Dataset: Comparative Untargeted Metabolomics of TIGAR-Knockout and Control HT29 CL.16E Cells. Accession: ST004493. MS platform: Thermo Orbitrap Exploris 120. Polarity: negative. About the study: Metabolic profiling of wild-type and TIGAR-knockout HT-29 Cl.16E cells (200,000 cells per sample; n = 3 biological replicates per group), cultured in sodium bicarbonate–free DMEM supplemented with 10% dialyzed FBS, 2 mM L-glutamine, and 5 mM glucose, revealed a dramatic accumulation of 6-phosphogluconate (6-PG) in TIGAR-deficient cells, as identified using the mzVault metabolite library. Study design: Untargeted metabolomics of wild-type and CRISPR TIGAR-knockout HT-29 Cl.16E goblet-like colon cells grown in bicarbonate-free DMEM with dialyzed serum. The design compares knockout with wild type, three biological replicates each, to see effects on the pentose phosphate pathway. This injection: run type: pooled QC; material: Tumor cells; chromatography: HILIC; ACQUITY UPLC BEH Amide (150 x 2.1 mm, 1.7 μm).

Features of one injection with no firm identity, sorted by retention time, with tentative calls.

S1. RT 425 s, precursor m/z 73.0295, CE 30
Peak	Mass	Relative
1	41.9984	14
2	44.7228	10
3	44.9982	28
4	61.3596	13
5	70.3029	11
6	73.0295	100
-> Ion C3H5O2-, likely [M-H]- of C3H6O2; structure open. The spectrum may be mixed.

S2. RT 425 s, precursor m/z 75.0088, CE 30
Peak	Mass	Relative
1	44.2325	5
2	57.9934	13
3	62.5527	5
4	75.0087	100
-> Best ion formula, uncertain: C2H3O3-. This scan alone may not settle the call. The spectrum may be mixed.

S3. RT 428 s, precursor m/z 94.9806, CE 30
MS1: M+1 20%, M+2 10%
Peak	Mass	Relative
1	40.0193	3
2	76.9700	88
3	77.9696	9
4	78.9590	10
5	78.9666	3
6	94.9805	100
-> Reads as inorganic or metal-containing ion.

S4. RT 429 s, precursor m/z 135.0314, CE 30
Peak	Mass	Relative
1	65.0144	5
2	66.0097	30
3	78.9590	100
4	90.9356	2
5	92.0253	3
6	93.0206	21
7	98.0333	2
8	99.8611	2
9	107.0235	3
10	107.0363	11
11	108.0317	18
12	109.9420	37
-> Best ion formula, uncertain: C5H3N4O-. This spectrum alone may not be enough to confirm it. The spectrum may be mixed.

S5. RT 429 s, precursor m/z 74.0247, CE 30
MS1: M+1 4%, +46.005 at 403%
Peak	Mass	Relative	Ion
1	40.9907	3
2	41.9985	4	CNO- (CH4O lost)
3	44.9982	2	CHO2- (CH3N lost)
4	51.5752	3
5	57.9933	8	CNO2- (CH4 lost)
6	69.7110	2
7	74.0247	100	C2H4NO2- (precursor)
-> Ion C2H4NO2-, likely [M-H]- of C2H5NO2; structure open. Class: Carboxylic acids and derivatives.
Structure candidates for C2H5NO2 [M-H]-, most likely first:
  Acetohydroxamic acid, CC(=O)NO, p=41%
  Glycine, NCC(=O)O, p=5%
  something else, p=54%

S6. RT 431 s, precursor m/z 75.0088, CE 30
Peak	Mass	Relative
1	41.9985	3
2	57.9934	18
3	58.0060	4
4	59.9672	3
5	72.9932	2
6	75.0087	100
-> Ion formula C2H3O3-; adduct and structure open. The spectrum may be mixed.

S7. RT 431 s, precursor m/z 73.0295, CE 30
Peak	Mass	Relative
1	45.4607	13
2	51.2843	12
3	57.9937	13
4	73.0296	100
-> Ion formula C3H5O2-; adduct and structure open. This scan alone may not settle the call. The spectrum may be mixed.

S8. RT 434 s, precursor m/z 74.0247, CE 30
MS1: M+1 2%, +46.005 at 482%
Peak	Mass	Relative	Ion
1	57.9935	11	CNO2- (CH4 lost)
2	58.0060	3
3	64.4485	3
4	74.0247	100	C2H4NO2- (precursor)
-> Tentatively Acetohydroxamic acid, CC(=O)NO or a related isomer (C2H5NO2, [M-H]-). Class: Carboxylic acids and derivatives.
Structure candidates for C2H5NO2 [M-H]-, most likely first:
  Acetohydroxamic acid, CC(=O)NO, p=47%
  something else, p=53%

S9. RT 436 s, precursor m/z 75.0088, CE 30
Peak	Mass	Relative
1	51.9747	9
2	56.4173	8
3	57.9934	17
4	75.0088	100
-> Best ion formula, uncertain: C2H3O3-. This scan alone may not settle the call. The spectrum may be mixed.

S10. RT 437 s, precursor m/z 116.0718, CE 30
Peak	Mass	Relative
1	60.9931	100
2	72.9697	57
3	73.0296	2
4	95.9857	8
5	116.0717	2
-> Best ion formula, uncertain: C5H10NO2-. Much of the strong signal is not assigned to this ion. The spectrum may be mixed.

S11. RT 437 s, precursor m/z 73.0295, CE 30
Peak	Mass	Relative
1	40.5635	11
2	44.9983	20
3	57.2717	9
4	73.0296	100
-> Ion formula C3H5O2-; adduct and structure open. This scan alone may not settle the call. The spectrum may be mixed.

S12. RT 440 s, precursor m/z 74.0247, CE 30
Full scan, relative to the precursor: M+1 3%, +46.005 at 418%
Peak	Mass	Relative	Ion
1	41.6076	3
2	48.9998	3
3	49.9890	3
4	57.9934	12	CNO2- (CH4 lost)
5	58.0056	2
6	65.1004	3
7	74.0247	100	C2H4NO2- (precursor)
-> Ion C2H4NO2-, likely [M-H]- of C2H5NO2; structure open. Class: Carboxylic acids and derivatives.
Structure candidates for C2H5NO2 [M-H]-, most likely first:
  Acetohydroxamic acid, CC(=O)NO, p=30%
  1-(hydroxyamino)ethenol, C=C(O)NO, p=4%
  Glycine, NCC(=O)O, p=3%
  something else, p=63%

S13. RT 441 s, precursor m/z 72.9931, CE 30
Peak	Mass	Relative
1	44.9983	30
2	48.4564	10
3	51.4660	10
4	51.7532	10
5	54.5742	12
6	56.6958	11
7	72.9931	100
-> Ion formula C2HO3-; adduct and structure open. Another ion of the same compound would help confirm this. The spectrum may be mixed.

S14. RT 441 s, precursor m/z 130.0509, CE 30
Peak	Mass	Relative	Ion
1	41.9985	6	CNO- (C4H8O2 lost)
2	44.0142	3	CH2NO- (C4H6O2 lost)
3	44.9983	2	CHO2- (C4H7NO lost)
4	57.0345	4	C3H5O- (C2H3NO2 lost)
5	58.0298	6	C2H4NO- (C3H4O2 lost)
6	58.9938	20
7	59.0138	6	C2H3O2- (C3H5NO lost)
8	68.0139	2	C3H2NO- (C2H6O2 lost)
9	68.0505	4	C4H6N- (CH2O3 lost)
10	68.9950	8
11	70.0299	3	C3H4NO- (C2H4O2 lost)
12	71.0137	5	C3H3O2- (C2H5NO lost)
13	71.0255	2
14	73.0294	8	C3H5O2- (C2H3NO lost)
15	74.0245	2	C2H4NO2- (C3H4O lost)
16	84.0454	4	C4H6NO- (CH2O2 lost)
17	85.0295	7	C4H5O2- (CH3NO lost)
18	85.0659	5
19	86.0247	5	C3H4NO2- (C2H4O lost)
20	86.0315	1
21	86.0611	5	C4H8NO- (CO2 lost)
22	87.0087	4	C3H3O3- (C2H5N lost)
23	87.0452	2	C4H7O2- (HNCO lost)
24	87.0565	2
25	88.0403	5	C3H6NO2- (C2H2O lost)
26	94.9806	2
27	95.0249	2
28	101.0250	2	C4H5O3- (CH3N lost)
29	111.0451	2
30	112.0403	9	C5H6NO2- (H2O lost)
31	112.0487	2
32	113.0250	2	C5H5O3- (NH3 lost)
33	113.0358	6
34	114.0198	7	C4H4NO3- (CH4 lost)
35	128.0353	28
36	130.0510	100	C5H8NO3- (precursor)
-> Ion formula C5H8NO3-; adduct and structure open.

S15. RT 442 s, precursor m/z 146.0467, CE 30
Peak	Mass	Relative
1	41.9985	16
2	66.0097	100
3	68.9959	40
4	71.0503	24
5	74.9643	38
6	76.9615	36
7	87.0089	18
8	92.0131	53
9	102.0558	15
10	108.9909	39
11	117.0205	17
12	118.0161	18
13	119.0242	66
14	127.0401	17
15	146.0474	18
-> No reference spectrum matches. Formula: undetermined. Low-mass fragments fit 102.0558 C4H8NO2-, 87.0089 C3H3O3-, 71.0503 C4H7O-. The spectrum may be mixed.
